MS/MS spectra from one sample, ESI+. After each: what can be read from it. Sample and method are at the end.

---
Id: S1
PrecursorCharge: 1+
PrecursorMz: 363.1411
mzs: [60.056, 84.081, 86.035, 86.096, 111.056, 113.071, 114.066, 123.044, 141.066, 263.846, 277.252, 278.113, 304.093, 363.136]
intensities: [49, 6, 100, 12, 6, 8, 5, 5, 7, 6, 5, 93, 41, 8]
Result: Small ions: 141.066 C6H9N2O2+, 123.044 C7H7O2+, 114.066 C4H8N3O+, 113.071 C5H9N2O+, 111.056 C5H7N2O+, 86.096 C5H12N+, 84.081 C5H10N+. Ranked ion formulas (unconfirmed): C15H19N6O5+, score 0.42. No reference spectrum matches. RT 105 s.

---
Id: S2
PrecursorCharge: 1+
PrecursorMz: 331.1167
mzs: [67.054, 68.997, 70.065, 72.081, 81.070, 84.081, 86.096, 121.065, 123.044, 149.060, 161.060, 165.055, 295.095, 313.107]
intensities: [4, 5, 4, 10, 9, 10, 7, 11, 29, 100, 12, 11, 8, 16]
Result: Precursor loses H2O to 313.107. Small ions: 123.044 C7H7O2+, 121.065 C8H9O+, 86.096 C5H12N+, 84.081 C5H10N+, 81.070 C6H9+, 72.081 C4H10N+. Ranked ion formulas (unconfirmed): C13H20ClN4O4+, score 0.32. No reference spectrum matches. RT 243 s.

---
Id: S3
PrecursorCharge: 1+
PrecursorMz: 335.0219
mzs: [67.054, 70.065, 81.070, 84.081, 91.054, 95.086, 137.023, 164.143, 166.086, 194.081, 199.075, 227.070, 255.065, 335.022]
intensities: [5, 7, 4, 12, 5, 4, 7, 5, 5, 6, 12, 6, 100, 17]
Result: Precursor loses SO3 to 255.065. Small ions: 84.081 C5H10N+, 70.065 C4H8N+. No formula scored well. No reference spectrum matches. RT 252 s.

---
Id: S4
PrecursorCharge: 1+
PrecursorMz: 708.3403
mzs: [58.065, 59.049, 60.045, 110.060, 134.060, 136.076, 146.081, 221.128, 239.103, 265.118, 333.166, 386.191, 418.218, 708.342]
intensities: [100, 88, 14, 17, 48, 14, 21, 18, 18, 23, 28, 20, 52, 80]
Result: Small ions: 146.081 C6H12NO3+, 136.076 C8H10NO+, 110.060 C6H8NO+, 60.045 C2H6NO+, 59.049 C3H7O+, 58.065 C3H8N+. No formula scored well. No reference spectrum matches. RT 72 s.

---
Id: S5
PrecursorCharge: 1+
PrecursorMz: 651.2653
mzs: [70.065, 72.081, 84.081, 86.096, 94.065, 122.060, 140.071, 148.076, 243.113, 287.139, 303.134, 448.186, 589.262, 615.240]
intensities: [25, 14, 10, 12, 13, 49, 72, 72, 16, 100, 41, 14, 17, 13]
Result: Ion C33H39N4O10+, likely [M+H]+ of C33H38N4O10; structure open. RT 247 s.
Peak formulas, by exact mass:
- 448.186 = C25H26N3O5+
- 303.134 = C16H19N2O4+
- 287.139 = C16H19N2O3+
- 243.113 = C14H15N2O2+
- 148.076 = C9H10NO+
- 140.071 = C7H10NO2+
- 122.060 = C7H8NO+
- 94.065 = C6H8N+
- 86.096 = C5H12N+
- 84.081 = C5H10N+
- 72.081 = C4H10N+
- 70.065 = C4H8N+

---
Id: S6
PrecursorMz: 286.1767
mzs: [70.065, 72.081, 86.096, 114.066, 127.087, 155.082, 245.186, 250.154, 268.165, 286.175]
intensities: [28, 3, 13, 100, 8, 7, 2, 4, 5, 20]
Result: Best ion formula, uncertain: C13H24N3O4+. A better scan would help confirm this. RT 226 s.
Candidates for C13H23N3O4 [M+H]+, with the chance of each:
- 0.25 Gly-Ile-Pro, CCC(C)C(NC(=O)CN)C(=O)N1CCCC1C(=O)O
- 0.75 something else
Peak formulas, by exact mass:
- 286.175 = C13H24N3O4+ precursor
- 268.165 = C13H22N3O3+ loss of H2O
- 155.082 = C7H11N2O2+
- 127.087 = C6H11N2O+
- 114.066 = C4H8N3O+
- 86.096 = C5H12N+
- 70.065 = C4H8N+

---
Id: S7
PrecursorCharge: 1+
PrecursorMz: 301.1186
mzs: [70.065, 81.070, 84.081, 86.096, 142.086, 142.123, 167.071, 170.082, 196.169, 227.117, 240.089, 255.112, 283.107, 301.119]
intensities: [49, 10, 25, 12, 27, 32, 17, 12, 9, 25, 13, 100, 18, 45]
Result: Best ion formula, uncertain: C16H17N2O4+. A better scan would help confirm this. RT 245 s.
Peak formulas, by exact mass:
- 301.119 = C16H17N2O4+ precursor
- 283.107 = C16H15N2O3+ loss of H2O
- 255.112 = C15H15N2O2+ loss of CH2O2
- 240.089 = C14H12N2O2+•
- 227.117 = C14H15N2O+ loss of C2H2O3
- 170.082 = C8H12NO3+
- 167.071 = C9H11O3+
- 142.086 = C7H12NO2+
- 84.081 = C5H10N+
- 81.070 = C6H9+
- 70.065 = C4H8N+

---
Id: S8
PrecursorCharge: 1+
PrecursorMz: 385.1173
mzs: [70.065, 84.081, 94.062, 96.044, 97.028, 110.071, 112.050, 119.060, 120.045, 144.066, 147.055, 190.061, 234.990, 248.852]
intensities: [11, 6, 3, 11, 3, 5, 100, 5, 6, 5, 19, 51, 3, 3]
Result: Ranked ion formulas (unconfirmed): C15H21N4O6S+, score 0.56; C18H18ClN6O2+, score 0.36. Top candidate: [M+H]+ of C15H20N4O6S. Under C15H21N4O6S+: fragments: 190.061 C9H8N3O2+, 147.055 C8H7N2O+, 144.066 C6H10NO3+, 120.045 C7H6NO+, 119.060 C7H7N2+, 112.050 C4H6N3O+, 110.071 C5H8N3+, 96.044 C5H6NO+, 84.081 C5H10N+, 70.065 C4H8N+. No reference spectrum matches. RT 171 s.

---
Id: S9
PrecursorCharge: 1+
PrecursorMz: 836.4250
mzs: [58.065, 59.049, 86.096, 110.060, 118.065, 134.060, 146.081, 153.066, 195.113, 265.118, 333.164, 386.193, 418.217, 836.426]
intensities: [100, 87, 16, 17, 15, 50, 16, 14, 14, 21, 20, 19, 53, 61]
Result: Small ions: 153.066 C7H9N2O2+, 146.081 C6H12NO3+, 118.065 C8H8N+, 110.060 C6H8NO+, 86.096 C5H12N+, 59.049 C3H7O+, 58.065 C3H8N+. Often a marker: 86.096 (leucine or isoleucine immonium); isomers are possible. No formula scored well. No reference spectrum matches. RT 213 s.

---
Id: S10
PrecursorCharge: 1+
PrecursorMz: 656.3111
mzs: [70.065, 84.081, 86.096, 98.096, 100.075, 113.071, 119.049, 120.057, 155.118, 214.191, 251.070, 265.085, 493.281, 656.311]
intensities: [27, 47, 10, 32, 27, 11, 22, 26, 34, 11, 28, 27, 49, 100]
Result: Small ions: 155.118 C8H15N2O+, 113.071 C5H9N2O+, 100.075 C5H10NO+, 98.096 C6H12N+, 86.096 C5H12N+, 84.081 C5H10N+, 70.065 C4H8N+. Often a marker: 86.096 (leucine or isoleucine immonium), 84.081 (lysine or pipecolate immonium), 70.065 (proline immonium); isomers are possible. Ranked ion formulas (unconfirmed): C41H42N3O5+, score 0.18. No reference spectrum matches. RT 206 s.

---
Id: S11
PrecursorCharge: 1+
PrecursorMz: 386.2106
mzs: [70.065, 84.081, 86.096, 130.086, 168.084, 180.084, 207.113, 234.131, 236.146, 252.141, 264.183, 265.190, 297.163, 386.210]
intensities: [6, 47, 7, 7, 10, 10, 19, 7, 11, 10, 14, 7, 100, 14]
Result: Ranked ion formulas (unconfirmed): C18H32N3O4S+, score 0.63. Top candidate: [M+H]+ of C18H31N3O4S. Under C18H32N3O4S+: peaks explained: 297.163 C15H25N2O2S+, 265.190 C15H25N2O2+, 252.141 C14H22NOS+, 236.146 C14H22NS+, 234.131 C14H20NS+, 207.113 C11H15N2O2+, 180.084 C10H14NS+, 168.084 C9H14NS+, 130.086 C6H12NO2+, 86.096 C5H12N+, 84.081 C5H10N+, 70.065 C4H8N+. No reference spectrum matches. RT 255 s.

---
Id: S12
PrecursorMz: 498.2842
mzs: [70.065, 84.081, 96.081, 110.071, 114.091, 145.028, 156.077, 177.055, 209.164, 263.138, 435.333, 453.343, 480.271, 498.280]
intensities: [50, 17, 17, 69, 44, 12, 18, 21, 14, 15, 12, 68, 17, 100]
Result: Small ions: 156.077 C6H10N3O2+, 114.091 C6H12NO+, 110.071 C5H8N3+, 96.081 C6H10N+, 84.081 C5H10N+, 70.065 C4H8N+. Often a marker: 110.071 (histidine immonium), 84.081 (lysine or pipecolate immonium), 70.065 (proline immonium); isomers are possible. No formula scored well. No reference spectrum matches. RT 248 s.

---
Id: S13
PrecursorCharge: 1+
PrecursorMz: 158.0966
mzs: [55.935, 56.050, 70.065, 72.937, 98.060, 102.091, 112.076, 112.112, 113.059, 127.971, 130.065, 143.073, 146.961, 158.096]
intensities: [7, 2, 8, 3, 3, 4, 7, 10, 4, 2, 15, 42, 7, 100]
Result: Ion C11H12N+, likely [M+H]+ of C11H11N; structure open. A better scan would help confirm this. RT 211 s.
Peak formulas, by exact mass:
- 158.096 = C11H12N+ precursor
- 143.073 = C10H9N+•
- 130.065 = C9H8N+ loss of C2H4
- 70.065 = C4H8N+ loss of C7H4
- 56.050 = C3H6N+

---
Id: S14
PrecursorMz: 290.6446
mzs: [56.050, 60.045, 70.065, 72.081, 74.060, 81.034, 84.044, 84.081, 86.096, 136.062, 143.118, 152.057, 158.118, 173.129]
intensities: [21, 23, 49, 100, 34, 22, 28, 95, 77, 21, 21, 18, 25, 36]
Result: Small ions: 86.096 C5H12N+, 84.081 C5H10N+, 84.044 C4H6NO+, 81.034 C5H5O+, 74.060 C3H8NO+, 72.081 C4H10N+, 70.065 C4H8N+, 60.045 C2H6NO+, 56.050 C3H6N+. Often a marker: 86.096 (leucine or isoleucine immonium), 84.081 (lysine or pipecolate immonium), 84.044 (glutamate or glutamine fragment); isomers are possible. No formula scored well. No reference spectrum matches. RT 63 s.

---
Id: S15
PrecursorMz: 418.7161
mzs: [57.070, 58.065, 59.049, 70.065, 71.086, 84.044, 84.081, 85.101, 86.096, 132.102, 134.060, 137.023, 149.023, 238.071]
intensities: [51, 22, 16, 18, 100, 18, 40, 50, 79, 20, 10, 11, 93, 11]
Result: Small ions: 132.102 C6H14NO2+, 86.096 C5H12N+, 85.101 C6H13+, 84.081 C5H10N+, 84.044 C4H6NO+, 71.086 C5H11+, 70.065 C4H8N+, 59.049 C3H7O+, 58.065 C3H8N+, 57.070 C4H9+. Often a marker: 86.096 (leucine or isoleucine immonium), 84.081 (lysine or pipecolate immonium), 84.044 (glutamate or glutamine fragment); isomers are possible. No formula scored well. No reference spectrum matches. RT 214 s.

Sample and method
Source: Mus musculus
Acquired on: Q Exactive
Sample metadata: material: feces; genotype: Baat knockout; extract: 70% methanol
Data set: BAAT knockout mouse metabolome
Keywords: Mouse, bile acid, BAAT
Repository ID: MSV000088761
